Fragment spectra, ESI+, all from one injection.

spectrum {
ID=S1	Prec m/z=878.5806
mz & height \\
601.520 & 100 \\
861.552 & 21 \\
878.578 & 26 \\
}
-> Likely formula C45H81O13P ([M+NH4]+, ion C45H85NO13P+). tR 5.4 min.
Peak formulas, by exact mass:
  601.520 = C39H69O4+
  861.552 = C45H82O13P+ loss of NH3
  878.578 = precursor

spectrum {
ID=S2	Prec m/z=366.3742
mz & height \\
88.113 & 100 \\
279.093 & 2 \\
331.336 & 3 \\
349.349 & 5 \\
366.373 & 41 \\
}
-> [M+H]+ of C24H47NO; a weak lead is N-pentylnonadec-9-enamide, CCCCCCCCCC=CCCCCCCCC(=O)NCCCCC or something close to it. tR 5.5 min.
Peak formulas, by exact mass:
  88.113 = C5H14N+
  349.349 = C24H45O+ loss of NH3
  366.373 = precursor
Structure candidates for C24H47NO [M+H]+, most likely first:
  N-pentylnonadec-9-enamide, CCCCCCCCCC=CCCCCCCCC(=O)NCCCCC: 16%
  none of these: 84%

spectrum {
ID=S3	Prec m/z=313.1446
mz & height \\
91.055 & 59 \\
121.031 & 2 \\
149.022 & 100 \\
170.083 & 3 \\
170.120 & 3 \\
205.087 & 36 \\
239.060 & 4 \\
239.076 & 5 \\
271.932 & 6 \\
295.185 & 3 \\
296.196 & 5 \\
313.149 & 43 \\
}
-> Likely Benzyl butyl phthalate, CCCCOC(=O)c1ccccc1C(=O)OCc1ccccc1 or a close isomer (C19H20O4, [M+H]+). tR 5.5 min.
Peak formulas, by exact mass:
  91.055 = C7H7+
  149.022 = C8H5O3+
  205.087 = C12H13O3+
Structure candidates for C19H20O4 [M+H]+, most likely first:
  Benzyl butyl phthalate, CCCCOC(=O)c1ccccc1C(=O)OCc1ccccc1: 45%
  none of these: 55%

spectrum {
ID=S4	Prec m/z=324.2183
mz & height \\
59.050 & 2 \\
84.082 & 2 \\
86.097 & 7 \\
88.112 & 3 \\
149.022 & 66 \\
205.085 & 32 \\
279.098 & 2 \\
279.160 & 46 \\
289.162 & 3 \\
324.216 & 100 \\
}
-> Tentative composition C18H30NO4+. The call may need more than this one scan. tR 5.5 min.

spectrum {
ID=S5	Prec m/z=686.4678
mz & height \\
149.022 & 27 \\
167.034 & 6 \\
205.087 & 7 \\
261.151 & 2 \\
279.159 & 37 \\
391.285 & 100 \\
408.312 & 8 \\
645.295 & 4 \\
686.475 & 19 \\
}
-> Tentative composition C40H64NO8+. Another ion of the same compound would help confirm this. tR 5.5 min.
Peak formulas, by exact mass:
  149.022 = C8H5O3+
  167.034 = C8H7O4+
  205.087 = C12H13O3+
  279.159 = C16H23O4+
  391.285 = C24H39O4+
  408.312 = C24H42NO4+

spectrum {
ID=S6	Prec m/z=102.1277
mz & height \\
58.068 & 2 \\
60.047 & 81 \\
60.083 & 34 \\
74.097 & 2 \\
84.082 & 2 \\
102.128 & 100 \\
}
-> Tentative composition C6H16N+. tR 5.6 min.

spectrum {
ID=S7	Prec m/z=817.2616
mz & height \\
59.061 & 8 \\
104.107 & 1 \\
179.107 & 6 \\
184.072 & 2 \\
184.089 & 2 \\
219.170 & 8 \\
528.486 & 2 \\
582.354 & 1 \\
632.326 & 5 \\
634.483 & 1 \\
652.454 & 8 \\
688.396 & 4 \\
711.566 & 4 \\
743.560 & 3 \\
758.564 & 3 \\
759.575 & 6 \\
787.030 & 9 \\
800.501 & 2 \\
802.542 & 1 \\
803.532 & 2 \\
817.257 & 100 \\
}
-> Fragments with one fitting formula: 104.107 C5H14NO+, 59.061 C2H7N2+. tR 5.6 min.

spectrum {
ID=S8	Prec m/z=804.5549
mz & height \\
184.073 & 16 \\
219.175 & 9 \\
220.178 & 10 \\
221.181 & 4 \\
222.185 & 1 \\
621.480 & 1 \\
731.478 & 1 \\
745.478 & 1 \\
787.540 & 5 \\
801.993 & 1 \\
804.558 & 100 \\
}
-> Likely the lipid PC 38:7 (C46H78NO8P, [M+H]+). Another ion of the same compound would help confirm this. tR 5.6 min.
Peak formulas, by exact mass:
  184.073 = C5H15NO4P+
  219.175 = C15H23O+
  745.478 = C43H70O8P+ loss of C3H9N
  804.558 = precursor

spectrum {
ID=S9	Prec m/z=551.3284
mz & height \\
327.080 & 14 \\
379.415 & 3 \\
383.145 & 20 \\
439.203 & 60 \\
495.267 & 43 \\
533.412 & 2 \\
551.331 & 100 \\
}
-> Tentatively bis(2,4-ditert-butylphenyl) phenyl phosphate, CC(C)(C)c1ccc(OP(=O)(Oc2ccccc2)Oc2ccc(C(C)(C)C)cc2C(C)(C)C)c(C(C)(C)C)c1 (C34H47O4P, [M+H]+). Likely class: Organic phosphoric acids and derivatives. tR 5.7 min.
Peak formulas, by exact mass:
  327.080 = C18H16O4P+
  439.203 = C26H32O4P+
  495.267 = C30H40O4P+ loss of C4H8
  551.331 = precursor
Structure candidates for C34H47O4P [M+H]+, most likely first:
  bis(2,4-ditert-butylphenyl) phenyl phosphate, CC(C)(C)c1ccc(OP(=O)(Oc2ccccc2)Oc2ccc(C(C)(C)C)cc2C(C)(C)C)c(C(C)(C)C)c1: 55%
  none of these: 45%

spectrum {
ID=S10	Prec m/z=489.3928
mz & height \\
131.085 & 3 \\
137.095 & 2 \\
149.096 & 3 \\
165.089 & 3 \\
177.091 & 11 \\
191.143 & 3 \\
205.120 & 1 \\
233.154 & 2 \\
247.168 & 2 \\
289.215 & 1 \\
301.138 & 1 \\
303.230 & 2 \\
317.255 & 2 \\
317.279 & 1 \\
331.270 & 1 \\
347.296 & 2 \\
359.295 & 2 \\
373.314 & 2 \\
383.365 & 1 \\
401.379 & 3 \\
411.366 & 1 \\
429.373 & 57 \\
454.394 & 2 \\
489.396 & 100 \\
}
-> Tentative composition C31H53O4+. tR 5.7 min.
Peak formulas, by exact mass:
  131.085 = C10H11+
  149.096 = C10H13O+
  177.091 = C11H13O2+
  191.143 = C13H19O+
  401.379 = C28H49O+ loss of C3H4O3
  429.373 = C29H49O2+ loss of C2H4O2
  489.396 = precursor

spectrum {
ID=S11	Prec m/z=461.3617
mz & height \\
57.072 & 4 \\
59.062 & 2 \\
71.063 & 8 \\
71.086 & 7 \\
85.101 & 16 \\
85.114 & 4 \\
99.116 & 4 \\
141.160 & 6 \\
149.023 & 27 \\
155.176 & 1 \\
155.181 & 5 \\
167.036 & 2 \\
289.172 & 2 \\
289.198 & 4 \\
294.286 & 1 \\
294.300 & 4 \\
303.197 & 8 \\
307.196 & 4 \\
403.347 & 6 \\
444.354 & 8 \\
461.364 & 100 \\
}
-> Tentative composition C29H49O4+. tR 5.8 min.
Peak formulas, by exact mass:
  71.086 = C5H11+
  85.101 = C6H13+
  99.116 = C7H15+
  149.023 = C8H5O3+
  303.197 = C19H27O3+
  461.364 = precursor

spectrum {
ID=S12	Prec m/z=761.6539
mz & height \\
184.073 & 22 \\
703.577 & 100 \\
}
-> Likely the lipid SM 38:0;O2 (C43H89N2O6P, [M+H]+). tR 5.9 min.
Peak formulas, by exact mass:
  184.073 = C5H15NO4P+
  703.577 = C39H80N2O6P+ loss of C4H10

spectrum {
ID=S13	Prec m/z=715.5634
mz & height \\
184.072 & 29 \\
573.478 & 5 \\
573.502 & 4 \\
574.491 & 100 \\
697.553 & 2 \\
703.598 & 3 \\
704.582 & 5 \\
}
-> Tentative formulas, best first: C43H75N2O6+ (score 0.11, explains 77%). tR 6.1 min.

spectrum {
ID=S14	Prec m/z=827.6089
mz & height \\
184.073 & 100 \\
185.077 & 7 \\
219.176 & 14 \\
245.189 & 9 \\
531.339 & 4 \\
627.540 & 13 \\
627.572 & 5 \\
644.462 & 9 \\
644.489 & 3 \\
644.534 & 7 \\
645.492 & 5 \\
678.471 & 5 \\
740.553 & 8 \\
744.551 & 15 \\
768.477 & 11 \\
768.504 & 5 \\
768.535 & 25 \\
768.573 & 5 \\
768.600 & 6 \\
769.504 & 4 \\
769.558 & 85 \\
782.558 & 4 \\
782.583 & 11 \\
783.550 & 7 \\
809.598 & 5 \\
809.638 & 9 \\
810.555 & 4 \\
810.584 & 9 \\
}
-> Losses from the precursor: CH3NO to 782.583, C3H9N to 768.535. tR 6.1 min.

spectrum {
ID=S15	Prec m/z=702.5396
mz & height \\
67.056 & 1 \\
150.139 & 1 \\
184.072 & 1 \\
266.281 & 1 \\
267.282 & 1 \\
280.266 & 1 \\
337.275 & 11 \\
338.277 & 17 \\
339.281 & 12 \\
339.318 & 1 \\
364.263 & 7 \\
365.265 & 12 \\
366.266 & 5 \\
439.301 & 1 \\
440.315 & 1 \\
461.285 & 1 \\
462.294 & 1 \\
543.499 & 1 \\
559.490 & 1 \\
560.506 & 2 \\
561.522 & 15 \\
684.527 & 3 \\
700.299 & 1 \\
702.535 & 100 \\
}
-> Losses from the precursor: H2O to 684.527, C2H8NO4P to 561.522. tR 6.8 min.

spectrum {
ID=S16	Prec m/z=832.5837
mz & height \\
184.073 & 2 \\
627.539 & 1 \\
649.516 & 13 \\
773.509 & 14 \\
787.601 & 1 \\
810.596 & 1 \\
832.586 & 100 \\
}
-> Likely formula C46H84NO8P ([M+Na]+, ion C46H84NNaO8P+). tR 7.0 min.
Peak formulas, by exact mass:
  627.539 = C41H71O4+
  773.509 = C43H75NaO8P+ loss of C3H9N
  832.586 = precursor

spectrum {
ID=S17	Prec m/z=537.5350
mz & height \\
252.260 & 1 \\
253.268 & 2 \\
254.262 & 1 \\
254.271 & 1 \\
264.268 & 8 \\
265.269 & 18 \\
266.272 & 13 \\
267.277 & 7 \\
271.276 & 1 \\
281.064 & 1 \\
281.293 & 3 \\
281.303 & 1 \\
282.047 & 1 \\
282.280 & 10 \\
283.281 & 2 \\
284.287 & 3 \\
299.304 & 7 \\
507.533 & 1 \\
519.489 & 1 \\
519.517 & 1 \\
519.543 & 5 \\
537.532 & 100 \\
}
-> Tentative composition C34H69N2O2+. tR 7.2 min.
Peak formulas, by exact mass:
  264.268 = C18H34N+
  267.277 = C17H35N2+
  281.293 = C18H37N2+
  282.280 = C18H36NO+
  299.304 = C18H39N2O+
  537.532 = precursor
Structure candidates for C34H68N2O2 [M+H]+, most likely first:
  N-(1-amino-3-hydroxyoctadec-4-en-2-yl)hexadecanamide, CCCCCCCCCCCCCC=CC(O)C(CN)NC(=O)CCCCCCCCCCCCCCC: 20%
  none of these: 80%

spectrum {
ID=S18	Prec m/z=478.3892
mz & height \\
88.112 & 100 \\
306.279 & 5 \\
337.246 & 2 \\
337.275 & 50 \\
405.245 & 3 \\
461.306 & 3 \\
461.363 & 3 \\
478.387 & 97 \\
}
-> Tentative composition C29H52NO4+. A better scan would help confirm this. tR 7.4 min.
Peak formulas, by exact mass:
  88.112 = C5H14N+
  306.279 = C20H36NO+
  337.275 = C21H37O3+
  478.387 = precursor

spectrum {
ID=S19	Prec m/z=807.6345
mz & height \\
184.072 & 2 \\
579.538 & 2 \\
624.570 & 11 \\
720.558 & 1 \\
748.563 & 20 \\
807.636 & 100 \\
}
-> Likely the lipid SM 40:2;O2 (C45H89N2O6P, [M+Na]+). A better scan would help confirm this. tR 7.4 min.
Peak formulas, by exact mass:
  748.563 = C42H80NNaO6P+ loss of C3H9N
  807.636 = precursor

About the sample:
Organism: Homo sapiens
Material: serum
Method: positive mode QTOF
Treatment: subcutaneous leptin
Clinical group: fatty liver disease (NAFLD)
Time: baseline
Title: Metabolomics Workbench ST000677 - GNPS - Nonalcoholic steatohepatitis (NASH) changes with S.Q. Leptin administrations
